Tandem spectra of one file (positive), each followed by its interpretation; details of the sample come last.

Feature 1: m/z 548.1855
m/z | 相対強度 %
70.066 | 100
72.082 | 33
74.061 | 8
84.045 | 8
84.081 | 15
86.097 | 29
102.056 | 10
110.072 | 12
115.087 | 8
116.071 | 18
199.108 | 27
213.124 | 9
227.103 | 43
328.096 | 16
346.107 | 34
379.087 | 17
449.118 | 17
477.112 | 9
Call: Candidate ion formulas, none certain: C17H31FN5O14+ (score 0.59, explains 100%); C29H30N3O6S+ (score 0.23, explains 100%). The first would be C17H30FN5O14 as [M+H]+. Fragments with one fitting formula: 116.071 C5H10NO2+, 102.056 C4H8NO2+, 86.097 C5H12N+, 84.081 C5H10N+, 84.045 C4H6NO+, 74.061 C3H8NO+, 72.082 C4H10N+, 70.066 C4H8N+. Often a marker: 86.097 (leucine or isoleucine immonium), 70.066 (proline immonium); isomers are possible. Eluted at 8.1 min.

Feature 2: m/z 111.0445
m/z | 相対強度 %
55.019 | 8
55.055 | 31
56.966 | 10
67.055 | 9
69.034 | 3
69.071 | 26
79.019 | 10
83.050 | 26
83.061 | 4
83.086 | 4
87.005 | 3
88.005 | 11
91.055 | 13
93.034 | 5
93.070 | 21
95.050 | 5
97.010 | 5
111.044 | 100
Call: Peaks explained: 83.050 C5H7O+, 79.019 C5H3O+, 67.055 C5H7+, 55.055 C4H7+. C6H7O2+; most likely C6H6O2 as [M+H]+. No structure assigned. Eluted at 8.3 min.

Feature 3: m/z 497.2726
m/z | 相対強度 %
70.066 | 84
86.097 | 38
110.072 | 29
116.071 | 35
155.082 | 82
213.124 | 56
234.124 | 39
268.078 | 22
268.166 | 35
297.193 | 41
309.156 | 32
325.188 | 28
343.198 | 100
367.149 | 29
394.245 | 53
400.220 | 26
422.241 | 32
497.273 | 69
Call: C22H37N6O7+; most likely C22H36N6O7 as [M+H]+. No structure assigned. A better scan would help confirm this. Eluted at 8.2 min.
Possible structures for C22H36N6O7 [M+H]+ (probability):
- 7% CCC(C)C(NC(=O)C(CCC(=O)O)NC(=O)C(NC(=O)C(N)Cc1cnc[nH]1)C(C)C)C(=O)O (in silico)
- 4% CC(C)CC(NC(=O)C(CCC(=O)O)NC(=O)C(NC(=O)C(N)Cc1cnc[nH]1)C(C)C)C(=O)O (in silico)
- 89% other

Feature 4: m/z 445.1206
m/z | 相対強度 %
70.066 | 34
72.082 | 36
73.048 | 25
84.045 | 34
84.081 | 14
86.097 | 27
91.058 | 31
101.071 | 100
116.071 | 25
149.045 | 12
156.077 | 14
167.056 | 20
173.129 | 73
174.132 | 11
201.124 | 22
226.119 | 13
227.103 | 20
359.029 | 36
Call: Tentatively alacepril, CC(=O)SCC(C)C(=O)N1CCCC1C(=O)NC(Cc1ccccc1)C(=O)O or a related isomer (C20H26N2O5S, [M+K]+). A better scan would help confirm this. Eluted at 8.0 min.
Possible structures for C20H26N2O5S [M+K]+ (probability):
- 31% alacepril, CC(=O)SCC(C)C(=O)N1CCCC1C(=O)NC(Cc1ccccc1)C(=O)O
- 69% other

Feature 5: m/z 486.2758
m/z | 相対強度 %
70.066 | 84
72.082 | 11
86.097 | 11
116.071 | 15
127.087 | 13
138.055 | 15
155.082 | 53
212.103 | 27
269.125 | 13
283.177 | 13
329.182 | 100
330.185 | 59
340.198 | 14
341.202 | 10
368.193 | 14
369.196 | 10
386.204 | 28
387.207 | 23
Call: C21H37N6O7+; most likely C21H36N6O7 as [M+H]+. No structure assigned. What was isolated is the M+1 isotope of that ion. Eluted at 8.2 min.

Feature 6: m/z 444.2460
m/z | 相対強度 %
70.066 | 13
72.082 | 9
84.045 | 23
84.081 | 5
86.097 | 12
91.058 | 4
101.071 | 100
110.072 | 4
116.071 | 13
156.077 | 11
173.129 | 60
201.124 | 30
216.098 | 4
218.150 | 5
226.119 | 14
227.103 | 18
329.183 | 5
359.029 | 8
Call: Best ion formula, uncertain: C19H34N5O7+. Eluted at 8.0 min.

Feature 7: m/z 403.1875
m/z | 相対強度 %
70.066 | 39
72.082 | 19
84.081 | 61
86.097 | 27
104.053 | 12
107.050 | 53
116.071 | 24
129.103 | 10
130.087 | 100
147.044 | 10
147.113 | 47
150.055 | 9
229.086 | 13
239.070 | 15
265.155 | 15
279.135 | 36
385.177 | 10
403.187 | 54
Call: Candidate ion formulas, none certain: C21H27N2O6+ (score 0.56, explains 93%). The first would be C21H26N2O6 as [M+H]+. Fragments with one fitting formula: 147.113 C6H15N2O2+, 116.071 C5H10NO2+, 107.050 C7H7O+, 86.097 C5H12N+, 84.081 C5H10N+, 72.082 C4H10N+, 70.066 C4H8N+. Often a marker: 86.097 (leucine or isoleucine immonium), 84.081 (lysine or pipecolate immonium), 70.066 (proline immonium); isomers are possible. Eluted at 8.0 min.

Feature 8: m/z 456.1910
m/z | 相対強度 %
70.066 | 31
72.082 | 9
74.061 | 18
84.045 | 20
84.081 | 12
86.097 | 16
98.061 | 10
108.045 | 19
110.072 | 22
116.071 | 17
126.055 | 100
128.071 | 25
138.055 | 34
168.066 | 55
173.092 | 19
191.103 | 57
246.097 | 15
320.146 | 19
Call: Candidate ion formulas, none certain: C19H30N5O6S+ (score 0.10, explains 100%); C20H31N3O7P+ (score 0.09, explains 100%). Fragments with one fitting formula: 173.092 C7H13N2O3+, 116.071 C5H10NO2+, 108.045 C6H6NO+, 86.097 C5H12N+, 84.081 C5H10N+, 84.045 C4H6NO+, 74.061 C3H8NO+, 70.066 C4H8N+. Often a marker: 86.097 (leucine or isoleucine immonium), 84.045 (glutamate or glutamine fragment), 70.066 (proline immonium); isomers are possible. Eluted at 8.1 min.

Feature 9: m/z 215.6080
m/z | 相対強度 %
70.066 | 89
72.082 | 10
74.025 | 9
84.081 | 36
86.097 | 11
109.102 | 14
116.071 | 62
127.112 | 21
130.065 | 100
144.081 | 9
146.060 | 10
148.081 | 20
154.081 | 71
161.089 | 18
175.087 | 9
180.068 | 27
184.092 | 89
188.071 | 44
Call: No annotation. Eluted at 8.3 min.

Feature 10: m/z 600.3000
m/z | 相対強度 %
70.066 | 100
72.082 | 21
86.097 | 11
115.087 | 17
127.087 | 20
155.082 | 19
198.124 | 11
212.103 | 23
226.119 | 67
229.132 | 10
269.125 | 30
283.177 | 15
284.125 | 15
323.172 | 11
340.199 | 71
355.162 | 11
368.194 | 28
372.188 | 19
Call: Best ion formula, uncertain: C25H42N7O10+. Eluted at 8.0 min.

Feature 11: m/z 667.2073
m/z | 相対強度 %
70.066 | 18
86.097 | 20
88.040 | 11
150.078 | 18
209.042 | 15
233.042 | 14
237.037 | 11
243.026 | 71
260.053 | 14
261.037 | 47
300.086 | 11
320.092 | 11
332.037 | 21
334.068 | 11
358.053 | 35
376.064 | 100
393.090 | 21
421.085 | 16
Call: Fragments with one fitting formula: 88.040 C3H6NO2+, 86.097 C5H12N+, 70.066 C4H8N+. Often a marker: 86.097 (leucine or isoleucine immonium), 70.066 (proline immonium); isomers are possible. Eluted at 8.3 min.

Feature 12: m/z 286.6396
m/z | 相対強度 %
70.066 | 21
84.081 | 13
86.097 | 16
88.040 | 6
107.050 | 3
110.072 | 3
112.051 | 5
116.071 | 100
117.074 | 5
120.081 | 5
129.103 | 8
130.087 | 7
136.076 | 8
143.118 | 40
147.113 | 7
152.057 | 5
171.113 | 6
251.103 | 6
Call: Fragments with one fitting formula: 86.097 C5H12N+, 84.081 C5H10N+, 70.066 C4H8N+. Often a marker: 86.097 (leucine or isoleucine immonium), 70.066 (proline immonium); isomers are possible. Eluted at 8.2 min.

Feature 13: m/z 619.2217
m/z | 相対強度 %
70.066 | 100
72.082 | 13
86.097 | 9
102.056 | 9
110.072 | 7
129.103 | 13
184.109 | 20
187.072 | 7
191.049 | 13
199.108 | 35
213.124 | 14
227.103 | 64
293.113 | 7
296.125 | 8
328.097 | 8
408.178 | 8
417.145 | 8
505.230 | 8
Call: Fragments with one fitting formula: 102.056 C4H8NO2+, 86.097 C5H12N+, 72.082 C4H10N+, 70.066 C4H8N+. Often a marker: 70.066 (proline immonium); isomers are possible. Eluted at 8.2 min.

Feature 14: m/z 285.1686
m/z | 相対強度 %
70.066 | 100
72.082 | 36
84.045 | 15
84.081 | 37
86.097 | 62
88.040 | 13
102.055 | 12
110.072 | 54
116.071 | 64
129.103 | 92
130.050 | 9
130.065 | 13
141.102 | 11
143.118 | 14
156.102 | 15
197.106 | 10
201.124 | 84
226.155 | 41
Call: Fragments with one fitting formula: 130.065 C9H8N+, 110.072 C5H8N3+, 86.097 C5H12N+, 84.081 C5H10N+, 84.045 C4H6NO+, 72.082 C4H10N+, 70.066 C4H8N+. Often a marker: 110.072 (histidine immonium), 86.097 (leucine or isoleucine immonium), 84.081 (lysine or pipecolate immonium); isomers are possible. Eluted at 8.1 min.

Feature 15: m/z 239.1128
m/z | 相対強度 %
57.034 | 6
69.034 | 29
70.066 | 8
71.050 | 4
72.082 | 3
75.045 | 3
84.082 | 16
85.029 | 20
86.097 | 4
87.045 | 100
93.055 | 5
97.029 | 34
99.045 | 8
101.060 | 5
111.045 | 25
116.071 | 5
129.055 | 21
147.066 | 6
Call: Fragments with one fitting formula: 93.055 C3H9O3+, 87.045 C4H7O2+, 84.082 C5H10N+, 70.066 C4H8N+, 69.034 C4H5O+, 57.034 C3H5O+. Often a marker: 84.082 (lysine or pipecolate immonium); isomers are possible. Eluted at 8.3 min.

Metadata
Source: Mus musculus
Mass spectrometer: Q-Exactive
Study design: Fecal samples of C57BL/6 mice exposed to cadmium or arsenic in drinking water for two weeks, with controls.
Run details: strain: C57BL/6; material: feces; time: 2 weeks exposure; method: nanoLC Q-Exactive positive DDA; medium: drinking water
Study: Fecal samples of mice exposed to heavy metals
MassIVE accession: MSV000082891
